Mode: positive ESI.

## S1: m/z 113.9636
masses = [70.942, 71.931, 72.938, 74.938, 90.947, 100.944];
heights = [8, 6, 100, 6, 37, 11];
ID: Reads as inorganic or metal-containing ion. (p = 0.80). RT 795 s.

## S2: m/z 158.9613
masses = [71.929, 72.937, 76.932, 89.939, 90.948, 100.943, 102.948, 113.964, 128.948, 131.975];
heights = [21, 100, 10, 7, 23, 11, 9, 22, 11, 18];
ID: Reads as inorganic or metal-containing ion. (p = 0.80). RT 806 s.

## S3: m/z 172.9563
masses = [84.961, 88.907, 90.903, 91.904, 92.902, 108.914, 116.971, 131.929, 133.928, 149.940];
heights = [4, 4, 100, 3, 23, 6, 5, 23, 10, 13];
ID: Reads as inorganic or metal-containing ion. (p = 0.80). RT 794 s.

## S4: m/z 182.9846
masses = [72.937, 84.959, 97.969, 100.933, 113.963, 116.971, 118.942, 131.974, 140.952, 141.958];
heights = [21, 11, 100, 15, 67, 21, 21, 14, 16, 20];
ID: Reads as inorganic or metal-containing ion. (p = 0.80). RT 799 s.

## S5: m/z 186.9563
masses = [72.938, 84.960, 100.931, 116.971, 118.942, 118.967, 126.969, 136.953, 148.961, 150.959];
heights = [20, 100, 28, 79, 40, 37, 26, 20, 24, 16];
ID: Reads as inorganic or metal-containing ion. (p = 0.80). RT 801 s.

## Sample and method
Sample origin: Homo sapiens
Mass spectrometer: maXis
Study design: Plasma from people with and without HIV, with and without major depressive disorder (MDD), was analysed to test a low-biomass protocol. Groups cross HIV status, AIDS status and MDD history, with extraction blanks run on two plates.
Mdd onset: Before HIV
Material: blood plasma
Clinical group: HIV+, Current MDD
Dataset: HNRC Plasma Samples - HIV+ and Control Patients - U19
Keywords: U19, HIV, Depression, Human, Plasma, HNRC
